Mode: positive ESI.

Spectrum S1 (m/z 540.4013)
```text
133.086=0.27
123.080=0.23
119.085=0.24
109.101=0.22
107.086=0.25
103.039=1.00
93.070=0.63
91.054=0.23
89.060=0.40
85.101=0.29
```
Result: By mass alone: 133.086 C6H13O3+, 119.085 C9H11+, 109.101 C8H13+, 107.086 C8H11+, 103.039 C4H7O3+, 93.070 C7H9+, 91.054 C7H7+, 89.060 C4H9O2+, 85.101 C6H13+. Candidate ion formulas, none certain: C29H54N3O6+, score 0.37. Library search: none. Retention time: 394 s.

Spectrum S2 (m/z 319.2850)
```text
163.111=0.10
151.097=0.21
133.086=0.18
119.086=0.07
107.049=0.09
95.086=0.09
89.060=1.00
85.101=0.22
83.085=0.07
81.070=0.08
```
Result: [M+H]+ of C18H38O4; probably Triethylene Glycol Monododecyl Ether, CCCCCCCCCCCCOCCOCCOCCO or a near isomer. Likely class: Organooxygen compounds. Retention time: 399 s.
Annotated peaks: 81.070 C6H9+; 83.085 C6H11+; 85.101 C6H13+; 95.086 C7H11+; 119.086 C9H11+; 151.097 C6H15O4+ (loss of C12H24)
Candidates for C18H38O4 [M+H]+, with the chance of each: Triethylene Glycol Monododecyl Ether, CCCCCCCCCCCCOCCOCCOCCO 0.43; not listed 0.57

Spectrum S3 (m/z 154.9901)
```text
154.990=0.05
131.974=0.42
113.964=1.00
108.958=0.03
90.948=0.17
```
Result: Likely inorganic or metal-containing ion. Retention time: 401 s.

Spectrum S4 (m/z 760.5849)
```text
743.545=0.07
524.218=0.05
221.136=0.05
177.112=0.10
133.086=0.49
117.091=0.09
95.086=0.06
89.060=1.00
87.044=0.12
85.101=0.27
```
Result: By mass alone: 133.086 C6H13O3+, 117.091 C6H13O2+, 95.086 C7H11+, 89.060 C4H9O2+, 87.044 C4H7O2+, 85.101 C6H13+. Formula: undetermined. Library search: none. Retention time: 402 s.

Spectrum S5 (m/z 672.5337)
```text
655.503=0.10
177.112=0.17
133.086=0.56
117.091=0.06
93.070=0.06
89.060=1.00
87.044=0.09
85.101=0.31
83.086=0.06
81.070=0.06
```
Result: By mass alone: 133.086 C6H13O3+, 117.091 C6H13O2+, 93.070 C7H9+, 89.060 C4H9O2+, 87.044 C4H7O2+, 85.101 C6H13+, 83.086 C6H11+, 81.070 C6H9+. Formula: undetermined. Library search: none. Retention time: 402 s.

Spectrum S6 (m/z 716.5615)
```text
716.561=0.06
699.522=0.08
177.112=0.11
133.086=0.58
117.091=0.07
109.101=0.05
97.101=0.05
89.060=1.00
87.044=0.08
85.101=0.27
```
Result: By mass alone: 133.086 C6H13O3+, 117.091 C6H13O2+, 97.101 C7H13+, 89.060 C4H9O2+, 87.044 C4H7O2+, 85.101 C6H13+. Formula: undetermined. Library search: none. Retention time: 402 s.

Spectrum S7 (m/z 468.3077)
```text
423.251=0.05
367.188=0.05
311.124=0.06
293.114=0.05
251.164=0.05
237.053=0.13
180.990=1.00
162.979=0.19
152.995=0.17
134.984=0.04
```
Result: Likely formula C22H43O7P ([M+NH4]+, ion C22H47NO7P+). Retention time: 404 s.
Annotated peaks: 152.995 C3H6O5P+; 162.979 C4H4O5P+; 180.990 C4H6O6P+; 237.053 C8H14O6P+; 251.164 C15H23O3+; 311.124 C12H24O7P+ (loss of C10H23N); 367.188 C16H32O7P+ (loss of C6H15N); 423.251 C20H40O7P+ (loss of C2H7N)

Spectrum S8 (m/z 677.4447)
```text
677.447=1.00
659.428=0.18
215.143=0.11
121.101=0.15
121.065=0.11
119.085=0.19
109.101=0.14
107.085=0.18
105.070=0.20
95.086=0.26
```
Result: Tentative composition C33H66NaO12+. Another ion of the same compound would help confirm this. Retention time: 413 s.
Annotated peaks: 95.086 C7H11+; 105.070 C8H9+; 107.085 C8H11+; 109.101 C8H13+; 119.085 C9H11+; 121.065 C8H9O+; 215.143 C15H19O+; 677.447 precursor

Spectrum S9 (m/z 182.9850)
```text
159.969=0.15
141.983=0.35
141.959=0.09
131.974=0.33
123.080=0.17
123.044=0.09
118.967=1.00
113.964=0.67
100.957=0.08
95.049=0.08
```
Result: Likely inorganic or metal-containing ion. Retention time: 419 s.

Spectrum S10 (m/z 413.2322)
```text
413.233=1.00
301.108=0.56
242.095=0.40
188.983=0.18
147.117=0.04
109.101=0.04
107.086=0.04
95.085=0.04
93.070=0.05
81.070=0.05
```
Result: Likely formula C20H38O5S ([M+Na]+, ion C20H38NaO5S+). Retention time: 426 s.
Annotated peaks: 81.070 C6H9+; 93.070 C7H9+; 95.085 C7H11+; 107.086 C8H11+; 109.101 C8H13+; 147.117 C11H15+; 188.983 C4H6NaO5S+; 301.108 C12H22NaO5S+ (loss of C8H16); 413.233 precursor
Candidates for C20H38O5S [M+Na]+, with the chance of each: CCCCC(CC)COC(=O)CS(=O)CC(=O)OCC(CC)CCCC (in silico) 0.11; not listed 0.89

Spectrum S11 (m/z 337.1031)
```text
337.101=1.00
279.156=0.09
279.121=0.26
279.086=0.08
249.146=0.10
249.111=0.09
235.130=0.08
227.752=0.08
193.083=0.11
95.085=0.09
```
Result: By mass alone: 95.085 C7H11+. Formula: undetermined. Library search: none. Retention time: 466 s.

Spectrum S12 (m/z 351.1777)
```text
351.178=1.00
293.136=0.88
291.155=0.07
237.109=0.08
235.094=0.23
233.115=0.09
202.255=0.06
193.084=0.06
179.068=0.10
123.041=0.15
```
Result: Likely formula C17H28O6 ([M+Na]+, ion C17H28NaO6+). Retention time: 580 s.
Annotated peaks: 123.041 C5H8NaO2+; 179.068 C8H12NaO3+ (loss of C9H16O3); 193.084 C9H14NaO3+ (loss of C8H14O3); 233.115 C12H18NaO3+ (loss of C5H10O3); 235.094 C11H16NaO4+ (loss of C6H12O2); 237.109 C11H18NaO4+ (loss of C6H10O2); 293.136 C14H22NaO5+ (loss of C3H6O); 351.178 precursor

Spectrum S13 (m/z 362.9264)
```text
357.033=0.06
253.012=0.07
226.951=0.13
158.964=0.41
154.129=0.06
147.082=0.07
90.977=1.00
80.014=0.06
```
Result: Reads as salt cluster ion (C5H5O10Na6+). Retention time: 583 s.

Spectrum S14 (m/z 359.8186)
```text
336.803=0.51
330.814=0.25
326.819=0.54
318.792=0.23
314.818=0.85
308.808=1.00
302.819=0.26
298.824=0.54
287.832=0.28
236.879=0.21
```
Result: Likely inorganic or metal-containing ion. Retention time: 590 s.

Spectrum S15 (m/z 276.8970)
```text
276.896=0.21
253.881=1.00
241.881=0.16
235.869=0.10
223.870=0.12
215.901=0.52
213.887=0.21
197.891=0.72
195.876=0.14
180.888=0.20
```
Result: Likely inorganic or metal-containing ion. Retention time: 594 s.

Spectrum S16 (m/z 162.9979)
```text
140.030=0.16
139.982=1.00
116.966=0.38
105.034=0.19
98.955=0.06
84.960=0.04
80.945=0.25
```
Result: Likely inorganic or metal-containing ion. Retention time: 600 s.

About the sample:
Study organism: Homo sapiens
Mass spectrometer: Q Exactive
This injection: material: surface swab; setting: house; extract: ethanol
Project: Homechem LCMS data
Keywords: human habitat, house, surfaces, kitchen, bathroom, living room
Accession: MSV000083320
